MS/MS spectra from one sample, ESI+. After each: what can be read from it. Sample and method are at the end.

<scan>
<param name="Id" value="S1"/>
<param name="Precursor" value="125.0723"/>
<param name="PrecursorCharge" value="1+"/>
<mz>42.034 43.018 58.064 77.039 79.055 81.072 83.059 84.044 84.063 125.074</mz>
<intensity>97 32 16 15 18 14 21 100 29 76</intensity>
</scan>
Low-mass fragments fit 84.044 C4H6NO+, 79.055 C6H7+, 77.039 C6H5+, 43.018 C2H3O+, 42.034 C2H4N+.

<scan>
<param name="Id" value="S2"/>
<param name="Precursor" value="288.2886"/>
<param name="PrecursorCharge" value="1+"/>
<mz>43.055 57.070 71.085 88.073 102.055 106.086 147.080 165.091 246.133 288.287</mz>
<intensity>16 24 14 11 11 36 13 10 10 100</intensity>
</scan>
Candidate ion formulas, none certain: C17H38NO2+ (score 0.84, explains 58%). Top candidate: [M+H]+ of C17H37NO2. Under C17H38NO2+: fragments: 106.086 C4H12NO2+, 71.085 C5H11+, 57.070 C4H9+, 43.055 C3H7+.

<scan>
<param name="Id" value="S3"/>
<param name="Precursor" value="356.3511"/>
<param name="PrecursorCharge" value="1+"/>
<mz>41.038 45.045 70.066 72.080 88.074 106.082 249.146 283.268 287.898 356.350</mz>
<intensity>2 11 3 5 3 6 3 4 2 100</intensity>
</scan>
Tentative composition C22H46NO2+.

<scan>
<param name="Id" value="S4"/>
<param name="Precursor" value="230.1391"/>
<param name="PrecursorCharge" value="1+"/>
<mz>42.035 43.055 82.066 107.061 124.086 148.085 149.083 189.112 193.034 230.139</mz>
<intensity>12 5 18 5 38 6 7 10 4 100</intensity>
<assignment>"C2H4N+ (loss of C10H12N4)" "C3H7+ (loss of C9H9N5)" "C5H8N+ (loss of C7H8N4)" "C6H7N2+ (loss of C6H9N3)" "" "" "C7H9N4+ (loss of C5H7N)" "C10H13N4+ (loss of C2H3N)" "" "C12H16N5+ precursor"</assignment>
</scan>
Ion formula C12H16N5+; adduct and structure open. Likely class: Diazines. Confidence 0.94.

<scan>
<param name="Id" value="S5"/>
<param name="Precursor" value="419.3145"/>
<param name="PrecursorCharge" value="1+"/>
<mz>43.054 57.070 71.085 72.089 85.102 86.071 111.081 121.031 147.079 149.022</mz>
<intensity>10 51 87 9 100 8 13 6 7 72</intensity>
<assignment>"C3H7+" "C4H9+" "C5H11+" "" "C6H13+" "" "C7H11O+" "" "" ""</assignment>
</scan>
Tentative composition C26H43O4+. This spectrum alone may not be enough to confirm it. Confidence 0.72.

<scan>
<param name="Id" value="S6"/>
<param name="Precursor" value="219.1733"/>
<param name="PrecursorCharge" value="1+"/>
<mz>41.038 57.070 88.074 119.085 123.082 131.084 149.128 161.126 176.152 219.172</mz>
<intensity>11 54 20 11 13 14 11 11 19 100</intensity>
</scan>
Low-mass fragments fit 119.085 C9H11+, 57.070 C4H9+, 41.038 C3H5+.

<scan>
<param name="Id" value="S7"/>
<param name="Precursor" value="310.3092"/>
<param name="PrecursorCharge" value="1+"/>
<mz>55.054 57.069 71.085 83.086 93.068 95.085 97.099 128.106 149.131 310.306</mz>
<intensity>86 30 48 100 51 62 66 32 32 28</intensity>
<assignment>"C4H7+" "C4H9+" "C5H11+" "C6H11+" "" "C7H11+" "" "C7H14NO+ (loss of C13H26)" "" ""</assignment>
</scan>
Tentatively the lipid FA 20:1 amide (C20H39NO, [M+H]+). Confidence 0.58.

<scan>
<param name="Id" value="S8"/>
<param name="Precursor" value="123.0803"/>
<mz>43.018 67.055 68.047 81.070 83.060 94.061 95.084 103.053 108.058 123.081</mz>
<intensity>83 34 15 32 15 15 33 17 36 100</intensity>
<assignment>"C2H3O+ (loss of C6H8)" "C5H7+ (loss of C3H4O)" "" "C6H9+ (loss of C2H2O)" "" "" "C7H11+ (loss of CO)" "" "" "C8H11O+ precursor"</assignment>
</scan>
C8H11O+; most likely C8H10O as [M+H]+. No structure assigned. Confidence 0.84.
Chance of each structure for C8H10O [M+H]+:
- 2,3-dimethylphenol, Cc1cccc(O)c1C (0.13)
- 7-methylcyclohepta-1,3,6-trien-1-ol, CC1=CCC=CC=C1O (0.04)
- none of these (0.83)

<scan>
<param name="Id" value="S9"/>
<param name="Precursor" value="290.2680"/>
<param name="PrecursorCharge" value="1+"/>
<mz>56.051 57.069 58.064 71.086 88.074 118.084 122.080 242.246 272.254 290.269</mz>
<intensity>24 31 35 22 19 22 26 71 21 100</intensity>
<assignment>"" "C4H9+" "C3H8N+" "C5H11+" "" "" "C4H12NO3+ (loss of C12H24)" "C15H32NO+ (loss of CH4O2)" "" "C16H36NO3+ precursor"</assignment>
</scan>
Tentative composition C16H36NO3+. A better scan would help confirm this. Confidence 0.88.

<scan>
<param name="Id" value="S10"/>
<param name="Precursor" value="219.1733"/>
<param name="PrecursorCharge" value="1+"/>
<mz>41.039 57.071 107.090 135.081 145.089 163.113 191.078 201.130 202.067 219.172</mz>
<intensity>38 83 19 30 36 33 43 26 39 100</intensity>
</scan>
Low-mass fragments fit 135.081 C9H11O+, 57.071 C4H9+, 41.039 C3H5+.

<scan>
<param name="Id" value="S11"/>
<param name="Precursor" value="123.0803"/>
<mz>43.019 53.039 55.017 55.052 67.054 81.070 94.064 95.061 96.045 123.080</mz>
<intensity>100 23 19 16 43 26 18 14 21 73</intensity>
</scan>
Ion formula C8H11O+; adduct and structure open. A better scan would help confirm this.

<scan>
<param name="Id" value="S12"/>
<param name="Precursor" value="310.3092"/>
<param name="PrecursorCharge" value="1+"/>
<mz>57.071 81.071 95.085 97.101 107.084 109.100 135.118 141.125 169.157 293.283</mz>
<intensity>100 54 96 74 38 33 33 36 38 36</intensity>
<assignment>"C4H9+" "C6H9+" "C7H11+" "C7H13+" "" "" "C10H15+ (loss of C10H25NO)" "" "" "C20H37O+ (loss of NH3)"</assignment>
</scan>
Tentatively the lipid FA 20:1 amide (C20H39NO, [M+H]+). Confidence 0.58.

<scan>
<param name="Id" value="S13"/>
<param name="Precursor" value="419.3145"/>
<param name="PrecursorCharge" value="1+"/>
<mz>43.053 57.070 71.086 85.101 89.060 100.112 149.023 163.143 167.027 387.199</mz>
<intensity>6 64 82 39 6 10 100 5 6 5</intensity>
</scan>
Candidate ion formulas, none certain: C26H43O4+ (score 0.80, explains 58%). Top candidate: [M+H]+ of C26H42O4. Under C26H43O4+: fragments: 149.023 C8H5O3+, 85.101 C6H13+, 71.086 C5H11+, 57.070 C4H9+, 43.053 C3H7+. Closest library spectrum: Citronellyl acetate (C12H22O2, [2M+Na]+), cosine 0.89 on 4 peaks; too weak to name it.

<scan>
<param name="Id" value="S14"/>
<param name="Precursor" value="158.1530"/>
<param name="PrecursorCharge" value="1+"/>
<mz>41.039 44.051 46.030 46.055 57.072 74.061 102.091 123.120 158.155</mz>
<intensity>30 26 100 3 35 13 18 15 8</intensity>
<assignment>"C3H5+ (loss of C6H15NO)" "" "CH4NO+ (loss of C8H16)" "" "" "" "C5H12NO+ (loss of C4H8)" "" "C9H20NO+ precursor"</assignment>
</scan>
Tentative composition C9H20NO+. This spectrum alone may not be enough to confirm it. Confidence 0.82.

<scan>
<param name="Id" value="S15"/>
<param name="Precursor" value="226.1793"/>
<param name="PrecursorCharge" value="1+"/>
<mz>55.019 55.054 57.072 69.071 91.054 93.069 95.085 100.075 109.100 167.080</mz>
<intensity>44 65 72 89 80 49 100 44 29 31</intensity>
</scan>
Ion formula C13H24NO2+; adduct and structure open.

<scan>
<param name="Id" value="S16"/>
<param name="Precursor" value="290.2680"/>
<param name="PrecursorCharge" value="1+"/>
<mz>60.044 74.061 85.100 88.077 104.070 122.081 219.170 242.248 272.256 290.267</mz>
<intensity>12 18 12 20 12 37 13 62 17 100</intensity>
<assignment>"C2H6NO+" "C3H8NO+" "C6H13+" "" "C4H10NO2+ (loss of C12H26O)" "C4H12NO3+ (loss of C12H24)" "" "C15H32NO+ (loss of CH4O2)" "" "C16H36NO3+ precursor"</assignment>
</scan>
C16H36NO3+; most likely C16H35NO3 as [M+H]+. No structure assigned. Confidence 0.84.

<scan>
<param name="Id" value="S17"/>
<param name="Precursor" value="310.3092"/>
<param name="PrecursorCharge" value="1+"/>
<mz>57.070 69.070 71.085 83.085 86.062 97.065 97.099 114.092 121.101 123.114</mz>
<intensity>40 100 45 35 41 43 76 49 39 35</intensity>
<assignment>"C4H9+" "C5H9+" "C5H11+" "C6H11+" "" "C6H9O+" "" "C6H12NO+ (loss of C14H28)" "C9H13+ (loss of C11H27NO)" ""</assignment>
</scan>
Tentatively the lipid FA 20:1 amide (C20H39NO, [M+H]+). Confidence 0.58.

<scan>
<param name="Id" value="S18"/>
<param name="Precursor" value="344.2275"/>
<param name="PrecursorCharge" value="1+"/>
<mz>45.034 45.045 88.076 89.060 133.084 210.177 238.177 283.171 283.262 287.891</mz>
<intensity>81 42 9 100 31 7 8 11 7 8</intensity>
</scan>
Low-mass fragments fit 89.060 C4H9O2+, 88.076 C4H10NO+, 45.034 C2H5O+.

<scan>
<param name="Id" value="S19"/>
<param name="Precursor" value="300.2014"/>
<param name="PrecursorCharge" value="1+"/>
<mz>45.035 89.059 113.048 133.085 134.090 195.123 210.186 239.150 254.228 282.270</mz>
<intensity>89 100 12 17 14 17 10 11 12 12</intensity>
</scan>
Likely Hexaethylene glycol, OCCOCCOCCOCCOCCOCCO (C12H26O7, [M+NH4]+).

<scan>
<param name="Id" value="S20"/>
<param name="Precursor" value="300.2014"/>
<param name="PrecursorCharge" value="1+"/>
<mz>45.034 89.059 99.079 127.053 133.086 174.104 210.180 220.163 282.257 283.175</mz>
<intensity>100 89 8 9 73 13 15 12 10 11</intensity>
<assignment>"C2H5O+" "C4H9O2+ (*CCOCCO)" "" "" "C6H13O3+ (*CCOCCOCCO)" "" "" "" "" "C12H27O7+ (loss of NH3)"</assignment>
</scan>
Likely Hexaethylene glycol, OCCOCCOCCOCCOCCOCCO (C12H26O7, [M+NH4]+). Confidence 0.87.
Chance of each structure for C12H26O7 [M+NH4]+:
- Hexaethylene glycol, OCCOCCOCCOCCOCCOCCO (0.87)
- none of these (0.13)

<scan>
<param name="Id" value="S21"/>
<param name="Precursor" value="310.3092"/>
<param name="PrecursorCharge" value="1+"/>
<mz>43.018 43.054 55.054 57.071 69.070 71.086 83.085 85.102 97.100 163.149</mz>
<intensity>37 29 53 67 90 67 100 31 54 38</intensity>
<assignment>"C2H3O+" "C3H7+" "C4H7+" "C4H9+" "C5H9+" "C5H11+" "C6H11+" "C6H13+" "" ""</assignment>
</scan>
Tentatively the lipid FA 20:1 amide (C20H39NO, [M+H]+). Confidence 0.58.

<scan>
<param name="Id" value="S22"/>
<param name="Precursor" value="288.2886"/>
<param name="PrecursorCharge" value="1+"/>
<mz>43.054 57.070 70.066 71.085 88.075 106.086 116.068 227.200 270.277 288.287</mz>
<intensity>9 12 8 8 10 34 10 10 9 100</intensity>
<assignment>"C3H7+" "C4H9+" "" "C5H11+" "C4H10NO+" "C4H12NO2+ (loss of C13H26)" "" "" "C17H36NO+ (loss of H2O)" "C17H38NO2+ precursor"</assignment>
</scan>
Ion formula C17H38NO2+; adduct and structure open. Confidence 0.94.
Chance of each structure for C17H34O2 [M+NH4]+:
- Methyl hexadecanoate, CCCCCCCCCCCCCCCC(=O)OC (0.29)
- FA 17:0, CCCCCCCCCCCCCCCCC(=O)O (0.13)
- none of these (0.58)

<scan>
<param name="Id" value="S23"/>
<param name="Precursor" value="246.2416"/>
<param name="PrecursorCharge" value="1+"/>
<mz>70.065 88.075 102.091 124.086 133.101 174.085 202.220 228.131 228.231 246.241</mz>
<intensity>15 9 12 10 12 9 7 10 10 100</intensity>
<assignment>"C4H8N+ (loss of C10H24O2)" "C4H10NO+ (loss of C10H22O)" "C5H12NO+ (loss of C9H20O)" "" "" "" "" "" "C14H30NO+ (loss of H2O)" "C14H32NO2+ precursor"</assignment>
</scan>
Ion formula C14H32NO2+; adduct and structure open. Confidence 0.98.
Chance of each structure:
- Myristic acid, CCCCCCCCCCCCCC(=O)O as [M+NH4]+ (0.30)
- 2-[decyl(2-hydroxyethyl)amino]ethanol, CCCCCCCCCCN(CCO)CCO as [M+H]+ (0.30)
- none of these (0.40)

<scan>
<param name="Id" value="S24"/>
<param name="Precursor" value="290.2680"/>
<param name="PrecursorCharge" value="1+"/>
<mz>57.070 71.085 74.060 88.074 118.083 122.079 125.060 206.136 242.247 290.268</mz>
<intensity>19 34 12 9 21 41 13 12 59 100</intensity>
<assignment>"C4H9+" "C5H11+" "C3H8NO+" "" "" "" "" "" "C15H32NO+ (loss of CH4O2)" "C16H36NO3+ precursor"</assignment>
</scan>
C16H36NO3+; most likely C16H35NO3 as [M+H]+. No structure assigned. Confidence 0.79.
Chance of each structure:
- 2-[2-hydroxyethyl(3-nonoxypropyl)amino]ethanol, CCCCCCCCCOCCCN(CCO)CCO as [M+H]+ (0.14)
- hydroxyhexadecanoate, CCCCCCCCCCCCCCC(O)C(=O)O as [M+NH4]+ (0.06)
- none of these (0.80)

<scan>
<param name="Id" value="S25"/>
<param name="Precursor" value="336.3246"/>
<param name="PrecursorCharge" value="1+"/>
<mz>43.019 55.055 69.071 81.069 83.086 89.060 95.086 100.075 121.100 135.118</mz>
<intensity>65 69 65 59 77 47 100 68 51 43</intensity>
<assignment>"C2H3O+" "C4H7+" "" "C6H9+" "C6H11+" "" "C7H11+" "C5H10NO+" "" ""</assignment>
</scan>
Tentative composition C22H42NO+. This spectrum alone may not be enough to confirm it. Confidence 0.65.

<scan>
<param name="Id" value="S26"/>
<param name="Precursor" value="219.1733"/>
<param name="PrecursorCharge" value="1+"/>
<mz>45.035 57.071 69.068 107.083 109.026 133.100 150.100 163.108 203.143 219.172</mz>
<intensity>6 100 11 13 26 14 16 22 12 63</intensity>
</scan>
Low-mass fragments fit 57.071 C4H9+. Candidate ion formulas, none certain: C15H23O+ (score 0.23, explains 29%).

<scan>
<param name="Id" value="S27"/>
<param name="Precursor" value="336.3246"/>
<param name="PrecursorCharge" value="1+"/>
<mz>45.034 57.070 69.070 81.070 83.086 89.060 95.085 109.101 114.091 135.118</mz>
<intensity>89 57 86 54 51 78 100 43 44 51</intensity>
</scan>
Candidate ion formulas, none certain: C22H42NO+ (score 0.54, explains 63%). Top candidate: [M+H]+ of C22H41NO. Under C22H42NO+: main product ions: 114.091 C6H12NO+, 109.101 C8H13+, 95.085 C7H11+, 83.086 C6H11+, 81.070 C6H9+, 69.070 C5H9+, 57.070 C4H9+, 45.034 C2H5O+.

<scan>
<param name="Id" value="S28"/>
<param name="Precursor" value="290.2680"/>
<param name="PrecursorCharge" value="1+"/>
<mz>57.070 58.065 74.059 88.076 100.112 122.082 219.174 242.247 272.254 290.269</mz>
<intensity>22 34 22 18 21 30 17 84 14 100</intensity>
<assignment>"C4H9+" "C3H8N+" "C3H8NO+" "C4H10NO+" "C6H14N+ (loss of C10H22O3)" "C4H12NO3+ (loss of C12H24)" "" "C15H32NO+ (loss of CH4O2)" "" "C16H36NO3+ precursor"</assignment>
</scan>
Tentative composition C16H36NO3+. Confidence 0.87.
Chance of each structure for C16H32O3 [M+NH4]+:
- hydroxyhexadecanoate, CCCCCCCCCCCCCCC(O)C(=O)O (0.06)
- 16-hydroxypalmitic acid, O=C(O)CCCCCCCCCCCCCCCO (0.04)
- none of these (0.90)

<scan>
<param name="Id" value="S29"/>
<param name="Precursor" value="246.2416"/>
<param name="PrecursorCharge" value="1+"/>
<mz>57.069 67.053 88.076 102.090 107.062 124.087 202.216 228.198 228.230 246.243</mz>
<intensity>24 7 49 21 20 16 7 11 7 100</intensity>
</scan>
Ion formula C14H32NO2+; adduct and structure open.

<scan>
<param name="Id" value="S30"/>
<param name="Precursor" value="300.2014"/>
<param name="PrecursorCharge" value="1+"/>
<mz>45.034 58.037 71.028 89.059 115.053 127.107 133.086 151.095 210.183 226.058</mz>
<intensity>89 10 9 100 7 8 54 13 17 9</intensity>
<assignment>"C2H5O+" "" "" "C4H9O2+ (*CCOCCO)" "" "" "C6H13O3+ (*CCOCCOCCO)" "" "" ""</assignment>
</scan>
Likely Hexaethylene glycol, OCCOCCOCCOCCOCCOCCO (C12H26O7, [M+NH4]+). Confidence 0.87.
Chance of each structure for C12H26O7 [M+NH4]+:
- Hexaethylene glycol, OCCOCCOCCOCCOCCOCCO (0.87)
- none of these (0.13)

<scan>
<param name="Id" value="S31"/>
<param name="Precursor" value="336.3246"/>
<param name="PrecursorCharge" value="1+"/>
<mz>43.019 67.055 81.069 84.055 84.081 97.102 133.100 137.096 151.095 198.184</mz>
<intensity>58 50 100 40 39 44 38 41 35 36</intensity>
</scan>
Tentatively the lipid FA 22:2 amide (C22H41NO, [M+H]+).

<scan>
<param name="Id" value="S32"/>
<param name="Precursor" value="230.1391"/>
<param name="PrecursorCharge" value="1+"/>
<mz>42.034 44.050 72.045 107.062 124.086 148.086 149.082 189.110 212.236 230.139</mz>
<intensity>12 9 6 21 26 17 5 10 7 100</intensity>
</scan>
Tentative composition C12H16N5+. This spectrum alone may not be enough to confirm it.

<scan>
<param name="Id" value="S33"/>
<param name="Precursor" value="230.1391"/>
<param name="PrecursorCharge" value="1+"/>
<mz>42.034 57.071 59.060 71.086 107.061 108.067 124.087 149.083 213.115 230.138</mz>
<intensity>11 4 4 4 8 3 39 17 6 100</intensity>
<assignment>"C2H4N+ (loss of C10H12N4)" "C4H9+ (loss of C8H7N5)" "C2H7N2+ (loss of C10H9N3)" "C5H11+ (loss of C7H5N5)" "C6H7N2+ (loss of C6H9N3)" "" "C6H10N3+ (loss of C6H6N2)" "" "" "C12H16N5+ precursor"</assignment>
</scan>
Tentative composition C12H16N5+. Confidence 0.62.

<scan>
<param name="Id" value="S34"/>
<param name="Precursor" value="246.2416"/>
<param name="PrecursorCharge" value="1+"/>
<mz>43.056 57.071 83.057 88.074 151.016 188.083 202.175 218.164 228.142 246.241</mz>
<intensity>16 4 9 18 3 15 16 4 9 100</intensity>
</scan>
Tentative composition C14H32NO2+.

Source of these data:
Source: Homo sapiens
Acquired on: 6545 Q-TOF LC/MS
Project: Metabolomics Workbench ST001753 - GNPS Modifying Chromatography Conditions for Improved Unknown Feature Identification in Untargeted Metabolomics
